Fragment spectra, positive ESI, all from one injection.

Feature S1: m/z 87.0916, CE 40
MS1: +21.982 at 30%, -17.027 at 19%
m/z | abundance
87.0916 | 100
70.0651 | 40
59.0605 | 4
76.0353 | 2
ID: C4H11N2+; most likely C4H10N2 as [M+H]+. No structure assigned. Confidence 0.73. RT = 170 s.
Ranked candidates for C4H10N2 [M+H]+: 0.14 3-iminobutan-2-amine, CC(=N)C(C)N; 0.09 2-methylcyclopropane-1,1-diamine, CC1CC1(N)N; 0.04 but-3-ene-2,2-diamine, C=CC(C)(N)N; 0.73 none of these
Annotated peaks: 59.0605 C2H7N2+ (loss of C2H4); 70.0651 C4H8N+ (loss of NH3); 87.0916 C4H11N2+ precursor

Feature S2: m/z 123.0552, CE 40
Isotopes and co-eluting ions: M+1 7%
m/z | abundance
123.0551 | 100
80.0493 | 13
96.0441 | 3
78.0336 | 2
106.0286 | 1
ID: Likely Nicotinamide, NC(=O)c1cccnc1 (C6H6N2O, [M+H]+). Confidence 0.71. RT = 171 s.
Ranked candidates for C6H6N2O [M+H]+: 0.71 Nicotinamide, NC(=O)c1cccnc1; 0.29 none of these
Annotated peaks: 78.0336 C5H4N+ (loss of CH3NO); 80.0493 C5H6N+ (loss of HNCO); 96.0441 C5H6NO+ (loss of HCN); 106.0286 C6H4NO+ (loss of NH3); 123.0551 C6H7N2O+ precursor

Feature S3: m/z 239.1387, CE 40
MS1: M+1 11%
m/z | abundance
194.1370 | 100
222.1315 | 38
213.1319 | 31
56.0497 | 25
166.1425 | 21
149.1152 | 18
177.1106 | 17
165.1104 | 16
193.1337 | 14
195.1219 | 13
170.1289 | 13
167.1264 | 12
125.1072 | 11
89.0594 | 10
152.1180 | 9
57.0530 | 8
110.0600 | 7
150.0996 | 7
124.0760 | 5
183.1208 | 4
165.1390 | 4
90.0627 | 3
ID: Tentative composition C12H19N2O3+. This spectrum alone may not be enough to confirm it. Much of the strong signal is not assigned to this ion. RT = 172 s

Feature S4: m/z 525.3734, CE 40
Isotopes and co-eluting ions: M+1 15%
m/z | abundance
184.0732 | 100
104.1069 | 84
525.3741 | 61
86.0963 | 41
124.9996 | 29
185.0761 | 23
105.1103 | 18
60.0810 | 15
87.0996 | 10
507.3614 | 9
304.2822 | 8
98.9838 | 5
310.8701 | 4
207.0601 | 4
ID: The ion is C26H55NO7P+. Class: Glycerophospholipids. The selected precursor is its M+1 isotope peak. Confidence 0.98. RT = 172 s

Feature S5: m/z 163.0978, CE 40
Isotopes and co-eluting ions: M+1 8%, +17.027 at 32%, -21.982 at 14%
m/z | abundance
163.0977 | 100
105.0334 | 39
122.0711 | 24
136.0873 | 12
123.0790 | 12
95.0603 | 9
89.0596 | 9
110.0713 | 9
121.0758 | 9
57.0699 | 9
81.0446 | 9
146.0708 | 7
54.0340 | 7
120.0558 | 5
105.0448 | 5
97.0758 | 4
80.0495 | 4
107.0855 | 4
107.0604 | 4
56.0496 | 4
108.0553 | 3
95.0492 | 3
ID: The ion is C8H11N4+. Confidence 1.00. RT = 172 s.
Annotated peaks: 54.0340 C3H4N+ (loss of C5H7N3); 56.0496 C3H6N+ (loss of C5H5N3); 57.0699 C4H9+ (loss of C4H2N4); 80.0495 C5H6N+ (loss of C3H5N3); 81.0446 C4H5N2+ (loss of C4H6N2); 95.0603 C5H7N2+ (loss of C3H4N2); 97.0758 C5H9N2+ (loss of C3H2N2); 105.0448 C6H5N2+ (loss of C2H6N2); 107.0604 C6H7N2+ (loss of C2H4N2); 108.0553 C5H6N3+ (loss of C3H5N); 110.0713 C5H8N3+ (loss of C3H3N); 120.0558 C6H6N3+ (loss of C2H5N); 121.0758 C7H9N2+ (loss of CH2N2); 122.0711 C6H8N3+ (loss of C2H3N); 123.0790 C6H9N3+•; 136.0873 C7H10N3+ (loss of HCN); 146.0708 C8H8N3+ (loss of NH3); 163.0977 C8H11N4+ precursor

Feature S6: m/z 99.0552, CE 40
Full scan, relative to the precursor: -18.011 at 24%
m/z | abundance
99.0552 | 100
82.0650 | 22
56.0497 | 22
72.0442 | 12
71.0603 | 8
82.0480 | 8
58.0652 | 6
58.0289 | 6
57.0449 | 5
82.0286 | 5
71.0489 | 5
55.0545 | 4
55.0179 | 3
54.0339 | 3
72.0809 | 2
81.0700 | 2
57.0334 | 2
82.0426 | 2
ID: C4H7N2O+; most likely C4H6N2O as [M+H]+. No structure assigned. Confidence 0.87. RT = 172 s.
Annotated peaks: 54.0339 C3H4N+ (loss of CH3NO); 55.0179 C3H3O+ (loss of CH4N2); 56.0497 C3H6N+ (loss of HNCO); 57.0334 C3H5O+ (loss of CH2N2); 57.0449 C2H5N2+ (loss of C2H2O); 58.0289 C2H4NO+ (loss of C2H3N); 71.0603 C3H7N2+ (loss of CO); 72.0442 C3H6NO+ (loss of HCN); 82.0286 C4H4NO+ (loss of NH3); 99.0552 C4H7N2O+ precursor

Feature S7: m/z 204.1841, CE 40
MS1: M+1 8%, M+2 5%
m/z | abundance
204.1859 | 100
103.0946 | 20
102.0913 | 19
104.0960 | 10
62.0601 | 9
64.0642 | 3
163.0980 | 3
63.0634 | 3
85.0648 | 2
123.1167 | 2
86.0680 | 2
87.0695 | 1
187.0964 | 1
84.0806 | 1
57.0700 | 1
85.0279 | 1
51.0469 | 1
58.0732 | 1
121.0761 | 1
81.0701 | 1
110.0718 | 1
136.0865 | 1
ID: Formula: undetermined. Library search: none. RT = 172 s

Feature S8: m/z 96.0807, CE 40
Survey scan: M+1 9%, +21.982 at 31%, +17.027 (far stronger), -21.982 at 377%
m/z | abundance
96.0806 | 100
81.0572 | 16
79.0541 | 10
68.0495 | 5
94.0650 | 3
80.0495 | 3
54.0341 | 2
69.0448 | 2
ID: The ion is C6H10N+. A better scan would help confirm this. Confidence 0.98. RT = 173 s.
Annotated peaks: 54.0341 C3H4N+ (loss of C3H6); 68.0495 C4H6N+ (loss of C2H4); 79.0541 C6H7+ (loss of NH3); 80.0495 C5H6N+ (loss of CH4); 96.0806 C6H10N+ precursor

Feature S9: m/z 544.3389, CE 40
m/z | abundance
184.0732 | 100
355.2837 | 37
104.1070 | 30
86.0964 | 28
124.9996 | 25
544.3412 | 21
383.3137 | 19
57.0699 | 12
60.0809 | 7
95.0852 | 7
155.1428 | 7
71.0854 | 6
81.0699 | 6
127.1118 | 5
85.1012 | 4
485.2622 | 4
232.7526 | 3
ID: Likely the lipid LPC 20:4 (C28H50NO7P, [M+H]+). Confidence 0.89. The spectrum may be mixed. RT = 173 s.
Annotated peaks: 57.0699 C4H9+; 60.0809 C3H10N+; 71.0854 C5H11+; 81.0699 C6H9+; 85.1012 C6H13+; 86.0964 C5H12N+; 95.0852 C7H11+; 104.1070 C5H14NO+; 124.9996 C2H6O4P+; 127.1118 C8H15O+; 155.1428 C10H19O+; 184.0732 C5H15NO4P+; 355.2837 C21H39O4+ (loss of C7H12NO3P); 544.3412 C28H51NO7P+ precursor

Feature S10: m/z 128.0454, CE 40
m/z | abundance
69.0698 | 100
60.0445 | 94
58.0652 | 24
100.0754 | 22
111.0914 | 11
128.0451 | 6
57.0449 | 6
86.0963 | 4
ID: Small ions: 60.0445 C2H6NO+, 57.0449 C2H5N2+. Formula: undetermined. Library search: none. The spectrum may be mixed. RT = 173 s

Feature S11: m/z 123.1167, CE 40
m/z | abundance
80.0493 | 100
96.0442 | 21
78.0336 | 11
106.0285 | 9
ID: The ion is C9H15+. May be an in-source fragment. The spectrum may be mixed. RT = 173 s

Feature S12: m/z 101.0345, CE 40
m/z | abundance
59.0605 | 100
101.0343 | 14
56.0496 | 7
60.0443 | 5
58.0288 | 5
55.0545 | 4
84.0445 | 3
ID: Small ions: 58.0288 C2H4NO+. Formula: undetermined. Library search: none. The spectrum may be mixed. RT = 174 s

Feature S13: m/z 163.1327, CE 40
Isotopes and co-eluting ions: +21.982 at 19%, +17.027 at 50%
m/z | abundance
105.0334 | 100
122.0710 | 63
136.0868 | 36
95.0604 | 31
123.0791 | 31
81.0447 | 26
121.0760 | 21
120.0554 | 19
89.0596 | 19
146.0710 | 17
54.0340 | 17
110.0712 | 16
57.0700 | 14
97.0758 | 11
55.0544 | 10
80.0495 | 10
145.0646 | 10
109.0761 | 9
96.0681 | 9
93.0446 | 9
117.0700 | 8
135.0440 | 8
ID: Tentative composition C8H19O3+. Much of the strong signal is not assigned to this ion. RT = 174 s

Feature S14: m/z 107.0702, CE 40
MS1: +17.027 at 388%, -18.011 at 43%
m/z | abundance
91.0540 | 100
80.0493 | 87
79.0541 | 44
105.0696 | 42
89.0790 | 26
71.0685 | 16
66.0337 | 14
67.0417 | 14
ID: Formula: undetermined. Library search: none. RT = 174 s

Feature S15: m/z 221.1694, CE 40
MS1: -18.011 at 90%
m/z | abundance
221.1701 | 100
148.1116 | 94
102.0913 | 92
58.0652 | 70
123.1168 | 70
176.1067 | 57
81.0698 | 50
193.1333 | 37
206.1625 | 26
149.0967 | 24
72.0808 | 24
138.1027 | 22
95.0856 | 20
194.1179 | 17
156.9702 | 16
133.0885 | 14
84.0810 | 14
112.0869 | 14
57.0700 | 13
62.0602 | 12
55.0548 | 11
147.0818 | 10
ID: Small ions: 102.0913 C5H12NO+, 72.0808 C4H10N+, 62.0602 C2H8NO+, 58.0652 C3H8N+, 57.0700 C4H9+. Formula: undetermined. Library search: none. RT = 175 s

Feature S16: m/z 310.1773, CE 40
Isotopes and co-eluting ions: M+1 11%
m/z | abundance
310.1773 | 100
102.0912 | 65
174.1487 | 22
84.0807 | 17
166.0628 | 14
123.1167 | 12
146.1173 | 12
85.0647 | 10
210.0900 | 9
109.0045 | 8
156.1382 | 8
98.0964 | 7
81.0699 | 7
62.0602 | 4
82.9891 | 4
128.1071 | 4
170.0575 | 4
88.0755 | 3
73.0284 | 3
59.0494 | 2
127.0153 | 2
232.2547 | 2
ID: Candidate ion formulas, none certain: C13H29NO5P+ 0.73. Under C13H29NO5P+: peaks explained: 174.1487 C9H20NO2+, 170.0575 C4H13NO4P+, 166.0628 C5H13NO3P+, 156.1382 C9H18NO+, 146.1173 C7H16NO2+, 128.1071 C7H14NO+, 123.1167 C9H15+, 109.0045 C2H6O3P+, 102.0912 C5H12NO+, 98.0964 C6H12N+, 88.0755 C4H10NO+, 85.0647 C5H9O+, 84.0807 C5H10N+, 82.9891 H4O3P+, 81.0699 C6H9+, 73.0284 C3H5O2+, 62.0602 C2H8NO+. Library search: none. RT = 175 s

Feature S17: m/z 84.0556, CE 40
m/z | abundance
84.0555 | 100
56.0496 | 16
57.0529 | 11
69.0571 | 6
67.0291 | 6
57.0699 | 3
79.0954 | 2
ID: Tentative composition C3H6N3+. A better scan would help confirm this. The spectrum may be mixed. RT = 175 s

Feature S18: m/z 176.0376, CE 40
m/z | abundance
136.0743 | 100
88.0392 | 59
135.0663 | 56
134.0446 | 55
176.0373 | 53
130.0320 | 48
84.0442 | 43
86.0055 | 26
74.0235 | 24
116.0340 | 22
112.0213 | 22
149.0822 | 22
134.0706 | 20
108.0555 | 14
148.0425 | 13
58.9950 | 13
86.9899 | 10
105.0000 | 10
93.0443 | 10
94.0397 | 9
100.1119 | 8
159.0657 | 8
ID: Tentative composition C6H10NO3S+. This spectrum alone may not be enough to confirm it. Confidence 0.84. The spectrum may be mixed. RT = 175 s.
Ranked candidates for C6H9NO3S [M+H]+: 0.19 2-acetyl-1,3-thiazolidine-4-carboxylic acid, CC(=O)C1NC(C(=O)O)CS1; 0.04 O=CCC1NC(C(=O)O)CS1 (in silico); 0.77 none of these
Annotated peaks: 58.9950 C2H3S+ (loss of C4H7NO3); 74.0235 C2H4NO2+ (loss of C4H6OS); 84.0442 C4H6NO+ (loss of C2H4O2S); 86.0055 C3H4NS+ (loss of C3H6O3); 86.9899 C3H3OS+ (loss of C3H7NO2); 88.0392 C3H6NO2+ (loss of C3H4OS); 105.0000 C3H5O2S+ (loss of C3H5NO); 112.0213 C5H6NS+ (loss of CH2O2 + H2O); 116.0340 C4H6NO3+ (loss of C2H4S); 130.0320 C5H8NOS+ (loss of CH2O2); 148.0425 C5H10NO2S+ (loss of CO); 176.0373 C6H10NO3S+ precursor

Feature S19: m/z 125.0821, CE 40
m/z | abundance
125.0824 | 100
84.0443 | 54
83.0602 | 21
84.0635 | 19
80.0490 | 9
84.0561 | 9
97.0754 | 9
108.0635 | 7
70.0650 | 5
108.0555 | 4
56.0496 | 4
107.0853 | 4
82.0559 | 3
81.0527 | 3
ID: Small ions: 108.0555 C5H6N3+, 97.0754 C5H9N2+, 84.0443 C4H6NO+, 83.0602 C4H7N2+, 80.0490 C5H6N+, 70.0650 C4H8N+, 56.0496 C3H6N+. Formula: undetermined. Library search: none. The spectrum may be mixed. RT = 175 s

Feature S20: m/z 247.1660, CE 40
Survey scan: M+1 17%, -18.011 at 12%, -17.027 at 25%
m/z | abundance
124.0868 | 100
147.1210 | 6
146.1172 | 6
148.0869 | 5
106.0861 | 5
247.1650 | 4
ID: Tentative composition C12H19N6+. Confidence 0.74. RT = 176 s.
Annotated peaks: 124.0868 C6H10N3+ (loss of C6H9N3); 148.0869 C8H10N3+ (loss of C4H9N3); 247.1650 C12H19N6+ precursor

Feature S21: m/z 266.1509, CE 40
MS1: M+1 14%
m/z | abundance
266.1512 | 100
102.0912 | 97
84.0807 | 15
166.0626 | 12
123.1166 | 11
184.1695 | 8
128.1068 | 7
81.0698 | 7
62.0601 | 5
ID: Small ions: 128.1068 C7H14NO+, 123.1166 C9H15+, 102.0912 C5H12NO+, 84.0807 C5H10N+, 81.0698 C6H9+. Candidate ion formulas, none certain: C11H25NO4P+ 0.16; C13H25KNO2+ 0.08. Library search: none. RT = 176 s

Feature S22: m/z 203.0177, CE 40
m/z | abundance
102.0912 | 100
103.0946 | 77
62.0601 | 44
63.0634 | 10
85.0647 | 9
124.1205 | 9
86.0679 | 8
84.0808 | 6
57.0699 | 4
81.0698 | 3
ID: Formula: undetermined. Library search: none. The spectrum may be mixed. RT = 176 s

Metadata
MS platform: Thermo Q Exactive HF-X Orbitrap
Method: data-dependent MS/MS, positive mode
Run type: pooled QC
This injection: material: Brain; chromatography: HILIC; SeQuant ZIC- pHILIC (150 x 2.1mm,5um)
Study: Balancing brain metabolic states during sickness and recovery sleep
